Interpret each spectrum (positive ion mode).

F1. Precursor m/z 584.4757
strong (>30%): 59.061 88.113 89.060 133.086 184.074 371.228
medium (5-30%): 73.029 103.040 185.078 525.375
Small ions: 103.040 C4H7O3+, 89.060 C4H9O2+, 88.113 C5H14N+, 73.029 C3H5O2+, 59.061 C2H7N2+. Often a marker: 89.060 (polyethylene glycol unit); isomers are possible. Eluted at 282 s.

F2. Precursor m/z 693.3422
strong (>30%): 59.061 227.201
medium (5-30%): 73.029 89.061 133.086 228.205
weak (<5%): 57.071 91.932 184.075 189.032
Small ions: 89.061 C4H9O2+, 73.029 C3H5O2+, 59.061 C2H7N2+. Often a marker: 89.061 (polyethylene glycol unit); isomers are possible. Eluted at 282 s.

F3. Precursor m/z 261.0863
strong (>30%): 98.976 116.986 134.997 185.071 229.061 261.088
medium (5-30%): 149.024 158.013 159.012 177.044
Likely calcium adduct ion: CaC7H20NO5Na+. Estimated probability 0.60. Eluted at 283 s.

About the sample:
Source: Homo sapiens
MS platform: Q-Exactive
Preparation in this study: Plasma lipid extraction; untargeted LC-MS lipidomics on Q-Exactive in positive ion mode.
Material: plasma
Method: positive mode LC-MS, Q-Exactive
Clinical group: normal control
Dataset: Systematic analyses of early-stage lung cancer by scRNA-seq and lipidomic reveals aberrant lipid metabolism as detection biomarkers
